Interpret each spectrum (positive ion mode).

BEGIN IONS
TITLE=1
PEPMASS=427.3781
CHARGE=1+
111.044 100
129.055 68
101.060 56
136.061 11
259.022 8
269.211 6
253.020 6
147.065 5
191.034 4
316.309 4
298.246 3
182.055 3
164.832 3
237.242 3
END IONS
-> C26H51O4+; most likely C26H50O4 as [M+H]+. No structure assigned. Class: Fatty Acyls. (p = 0.98). RT = 6.6 min.
Chance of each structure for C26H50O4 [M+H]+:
- bis(8-methylnonyl) hexanedioate, CC(C)CCCCCCCOC(=O)CCCCC(=O)OCCCCCCCC(C)C 0.21
- didecyl hexanedioate, CCCCCCCCCCOC(=O)CCCCC(=O)OCCCCCCCCCC 0.08
- bis(5-methyl-2-propan-2-ylhexyl) hexanedioate, CC(C)CCC(COC(=O)CCCCC(=O)OCC(CCC(C)C)C(C)C)C(C)C 0.03
- other 0.68

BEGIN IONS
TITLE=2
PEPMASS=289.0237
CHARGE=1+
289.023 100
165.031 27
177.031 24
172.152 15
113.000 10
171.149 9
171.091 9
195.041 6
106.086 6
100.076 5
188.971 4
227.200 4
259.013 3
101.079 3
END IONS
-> Precursor loses CH2O to 259.013. Main product ions: 177.031 C6H10O4P+, 165.031 C5H10O4P+. Ion formula probably C7H15O8P2+. (p = 0.53). RT = 6.6 min.
Chance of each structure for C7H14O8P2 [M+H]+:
- COP1(=O)OCC2(CO1)COP(=O)(OC)OC2 0.19
- other 0.81

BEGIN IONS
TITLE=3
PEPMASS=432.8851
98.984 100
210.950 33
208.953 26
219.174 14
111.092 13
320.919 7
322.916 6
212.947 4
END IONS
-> Reads as inorganic or metal-containing ion. (p = 0.80). RT = 6.5 min

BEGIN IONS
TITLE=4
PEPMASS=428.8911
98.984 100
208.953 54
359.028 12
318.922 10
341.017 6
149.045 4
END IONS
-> [M+H]+ of C9H15Cl6O4P; probably Tris(1,3-dichloro-2-propyl) phosphate, O=P(OC(CCl)CCl)(OC(CCl)CCl)OC(CCl)CCl or a near isomer. Class: Organic phosphoric acids and derivatives. (p = 0.77). RT = 4.9 min.
Chance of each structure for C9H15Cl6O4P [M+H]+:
- Tris(1,3-dichloro-2-propyl) phosphate, O=P(OC(CCl)CCl)(OC(CCl)CCl)OC(CCl)CCl 0.40
- other 0.60

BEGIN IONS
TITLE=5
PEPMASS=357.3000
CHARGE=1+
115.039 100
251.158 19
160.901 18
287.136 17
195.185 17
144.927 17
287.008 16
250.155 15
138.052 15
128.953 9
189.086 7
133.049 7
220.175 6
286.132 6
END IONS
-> Ion formula probably C21H41O4+. RT = 4.7 min

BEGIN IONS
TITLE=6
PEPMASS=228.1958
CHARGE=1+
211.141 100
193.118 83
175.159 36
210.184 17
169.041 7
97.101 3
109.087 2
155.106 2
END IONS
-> Ion formula C13H26NO2+; adduct and structure open. This scan alone may not settle the call. Some main peaks are unassigned, so the spectrum may be mixed. RT = 5.8 min

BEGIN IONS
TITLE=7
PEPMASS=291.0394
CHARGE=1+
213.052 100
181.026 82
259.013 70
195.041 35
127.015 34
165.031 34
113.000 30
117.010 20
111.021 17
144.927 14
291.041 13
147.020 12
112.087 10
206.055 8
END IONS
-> Reads as metal adduct ion. (p = 0.50). RT = 4.8 min

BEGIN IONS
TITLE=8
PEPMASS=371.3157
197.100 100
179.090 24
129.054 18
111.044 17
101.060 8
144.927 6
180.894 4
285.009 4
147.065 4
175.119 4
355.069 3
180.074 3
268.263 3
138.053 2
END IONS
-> C22H43O4+; most likely C22H42O4 as [M+H]+. No structure assigned. Some main peaks are unassigned, so the spectrum may be mixed. RT = 5.3 min

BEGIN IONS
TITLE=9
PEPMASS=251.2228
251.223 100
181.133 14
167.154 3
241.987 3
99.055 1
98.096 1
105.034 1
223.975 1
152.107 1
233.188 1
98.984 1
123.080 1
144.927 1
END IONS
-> By mass alone: 167.154 C10H19N2+, 98.096 C6H12N+. No formula scored well. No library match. RT = 6.0 min

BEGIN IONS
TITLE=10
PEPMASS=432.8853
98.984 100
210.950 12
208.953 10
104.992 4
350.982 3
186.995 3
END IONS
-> Reads as inorganic or metal-containing ion. (p = 0.80). RT = 5.4 min

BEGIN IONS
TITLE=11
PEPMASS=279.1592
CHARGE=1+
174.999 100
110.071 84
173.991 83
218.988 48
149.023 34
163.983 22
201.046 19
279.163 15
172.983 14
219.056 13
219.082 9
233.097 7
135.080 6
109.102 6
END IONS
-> Fragments: 149.023 C8H5O3+, 135.080 C9H11O+, 109.102 C8H13+. Ion formula probably C16H23O4+. RT = 5.7 min

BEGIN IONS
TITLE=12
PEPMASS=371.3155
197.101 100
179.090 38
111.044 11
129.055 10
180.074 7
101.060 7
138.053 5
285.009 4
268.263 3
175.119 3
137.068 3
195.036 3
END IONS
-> Peaks explained: 129.055 C6H9O3+, 111.044 C6H7O2+, 101.060 C5H9O2+. C22H43O4+; most likely C22H42O4 as [M+H]+. No structure assigned. Some main peaks are unassigned, so the spectrum may be mixed. RT = 6.5 min

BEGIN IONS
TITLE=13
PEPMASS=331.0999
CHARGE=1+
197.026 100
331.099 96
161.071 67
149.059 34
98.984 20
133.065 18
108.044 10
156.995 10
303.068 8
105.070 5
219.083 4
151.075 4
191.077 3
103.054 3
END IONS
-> Likely 4,4'-Sulfonylbis[2-(prop-2-en-1-yl)phenol], C=CCc1cc(S(=O)(=O)c2ccc(O)c(CC=C)c2)ccc1O (C18H18O4S, [M+H]+). Class: Benzene and substituted derivatives. (p = 0.73). RT = 6.3 min.
Chance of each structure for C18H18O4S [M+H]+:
- 4,4'-Sulfonylbis[2-(prop-2-en-1-yl)phenol], C=CCc1cc(S(=O)(=O)c2ccc(O)c(CC=C)c2)ccc1O 0.73
- 1-prop-2-enoxy-4-(4-prop-2-enoxyphenyl)sulfonylbenzene, C=CCOc1ccc(S(=O)(=O)c2ccc(OCC=C)cc2)cc1 0.07
- other 0.20

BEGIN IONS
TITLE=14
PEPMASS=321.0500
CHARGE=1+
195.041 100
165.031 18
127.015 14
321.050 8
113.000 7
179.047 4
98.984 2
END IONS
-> Formula candidates: C8H19O9P2+ (score 0.74, explains 91%). If right, neutral C8H18O9P2, [M+H]+. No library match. RT = 5.2 min

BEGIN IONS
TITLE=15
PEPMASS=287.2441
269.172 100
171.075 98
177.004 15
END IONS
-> Ion formula C14H31N4O2+; adduct and structure open. This scan alone may not settle the call. Some main peaks are unassigned, so the spectrum may be mixed. RT = 6.5 min

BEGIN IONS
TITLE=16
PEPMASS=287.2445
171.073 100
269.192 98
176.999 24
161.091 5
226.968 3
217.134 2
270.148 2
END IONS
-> Ion formula C14H31N4O2+; adduct and structure open. This scan alone may not settle the call. Some main peaks are unassigned, so the spectrum may be mixed. RT = 5.5 min

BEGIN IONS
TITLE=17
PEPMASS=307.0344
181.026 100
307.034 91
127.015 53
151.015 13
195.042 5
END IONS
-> Formula candidates: C7H17O9P2+ (score 0.83, explains 100%); C9H17KO7P+ (score 0.09, explains 100%). If right, neutral C7H16O9P2, [M+H]+. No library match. RT = 4.8 min

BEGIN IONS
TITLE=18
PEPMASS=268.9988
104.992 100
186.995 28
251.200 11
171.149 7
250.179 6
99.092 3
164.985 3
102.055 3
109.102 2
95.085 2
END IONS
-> Likely salt cluster ion: C6H9O6Na4+. (p = 0.97). RT = 5.5 min

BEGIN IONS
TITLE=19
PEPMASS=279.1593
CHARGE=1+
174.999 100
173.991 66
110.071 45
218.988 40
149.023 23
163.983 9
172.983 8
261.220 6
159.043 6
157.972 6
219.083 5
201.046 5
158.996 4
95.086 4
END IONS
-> Ion formula probably C16H23O4+. RT = 6.8 min

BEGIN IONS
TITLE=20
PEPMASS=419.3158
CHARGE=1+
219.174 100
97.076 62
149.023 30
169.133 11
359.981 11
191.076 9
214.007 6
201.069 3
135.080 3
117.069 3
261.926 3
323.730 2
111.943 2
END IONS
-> Ion formula probably C26H43O4+. This spectrum alone may not be enough to confirm it. (p = 0.78). RT = 6.3 min.
Chance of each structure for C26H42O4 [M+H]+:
- Diisononyl phthalate, CC(C)CCCCCCOC(=O)c1ccccc1C(=O)OCCCCCCC(C)C 0.30
- other 0.70

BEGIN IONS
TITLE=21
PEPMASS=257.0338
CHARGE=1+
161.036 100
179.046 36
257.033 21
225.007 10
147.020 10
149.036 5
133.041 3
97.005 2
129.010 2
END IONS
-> Precursor loses CH4O to 225.007. Fragments: 225.007 C6H11O5P2+, 161.036 C6H10O3P+, 147.020 C5H8O3P+. C7H15O6P2+; most likely C7H14O6P2 as [M+H]+. No structure assigned. (p = 0.83). RT = 6.7 min.
Chance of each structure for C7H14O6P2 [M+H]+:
- COP1OCC2(CO1)COP(OC)OC2 0.06
- CP1(=O)OCC2(CO1)COP(C)(=O)OC2 0.06
- COC1OP(OC)OCC12COPOC2 0.05
- other 0.83

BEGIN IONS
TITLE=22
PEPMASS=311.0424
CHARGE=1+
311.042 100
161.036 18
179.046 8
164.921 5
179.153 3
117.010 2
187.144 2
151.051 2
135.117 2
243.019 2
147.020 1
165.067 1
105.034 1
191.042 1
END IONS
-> Formula candidates: C12H12N2O6P+ (score 0.17, explains 52%). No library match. RT = 5.5 min

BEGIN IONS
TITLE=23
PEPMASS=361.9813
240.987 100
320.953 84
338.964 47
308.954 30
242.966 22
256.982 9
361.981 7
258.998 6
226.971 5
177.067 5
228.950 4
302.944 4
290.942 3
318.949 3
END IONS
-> Reads as inorganic or metal-containing ion. (p = 0.65). RT = 6.3 min

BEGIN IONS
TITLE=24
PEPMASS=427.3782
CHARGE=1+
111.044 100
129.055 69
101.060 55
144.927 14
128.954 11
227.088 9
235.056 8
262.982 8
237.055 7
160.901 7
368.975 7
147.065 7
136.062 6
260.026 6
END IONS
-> By mass alone: 147.065 C6H11O4+, 136.062 C5H6N5+, 129.055 C6H9O3+, 111.044 C6H7O2+, 101.060 C5H9O2+. Formula candidates: C26H51O4+ (score 0.43, explains 41%). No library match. RT = 5.4 min

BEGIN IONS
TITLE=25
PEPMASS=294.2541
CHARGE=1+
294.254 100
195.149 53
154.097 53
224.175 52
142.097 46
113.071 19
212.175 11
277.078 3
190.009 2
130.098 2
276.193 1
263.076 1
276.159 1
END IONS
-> Ion formula probably C17H32N3O+. (p = 0.50). RT = 6.4 min

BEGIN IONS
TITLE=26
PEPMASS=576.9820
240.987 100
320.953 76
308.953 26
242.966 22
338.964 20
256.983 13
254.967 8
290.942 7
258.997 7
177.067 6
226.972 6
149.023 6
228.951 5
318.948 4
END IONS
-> Reads as inorganic or metal-containing ion. (p = 0.65). RT = 6.2 min

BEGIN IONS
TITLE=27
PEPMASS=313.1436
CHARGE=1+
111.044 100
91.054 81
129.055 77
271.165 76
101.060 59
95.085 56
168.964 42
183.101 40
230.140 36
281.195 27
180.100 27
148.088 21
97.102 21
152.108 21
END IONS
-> Ion formula probably C19H21O4+. (p = 0.82). RT = 6.8 min

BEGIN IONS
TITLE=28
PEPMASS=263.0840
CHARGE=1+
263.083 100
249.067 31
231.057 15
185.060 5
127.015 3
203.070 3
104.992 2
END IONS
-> Precursor loses CH4O to 231.057. Formula candidates: C14H16O3P+ (score 0.23, explains 77%). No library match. RT = 6.2 min

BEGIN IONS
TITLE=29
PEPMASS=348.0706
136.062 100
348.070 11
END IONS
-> [M+H]+ of C10H14N5O7P; a weak lead is adenosine 5'-monophosphate, Nc1ncnc2c1ncn2C1OC(COP(=O)(O)O)C(O)C1O or something close to it. (p = 0.61). RT = 6.7 min.
Chance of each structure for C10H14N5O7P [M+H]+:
- adenosine 5'-monophosphate, Nc1ncnc2c1ncn2C1OC(COP(=O)(O)O)C(O)C1O 0.47
- 2'-Adenylic acid, Nc1ncnc2c1ncn2C1OC(CO)C(O)C1OP(=O)(O)O 0.08
- 3'-AMP, Nc1ncnc2c1ncn2C1OC(CO)C(OP(=O)(O)O)C1O 0.05
- Alpha-adenosine monophosphate, Nc1ncnc2ncn(C3OC(COP(=O)(O)O)C(O)C3O)c12 0.03
- other 0.37

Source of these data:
Source: Homo sapiens
Mass spectrometer: LTQ Orbitrap Velos
Method: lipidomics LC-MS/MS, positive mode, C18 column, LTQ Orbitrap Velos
Time: 36 h
Extract: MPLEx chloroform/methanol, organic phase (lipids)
Strain: Calu-3
Treatment: mock infection
Material: cultured lung cells, lipid extract
Dataset: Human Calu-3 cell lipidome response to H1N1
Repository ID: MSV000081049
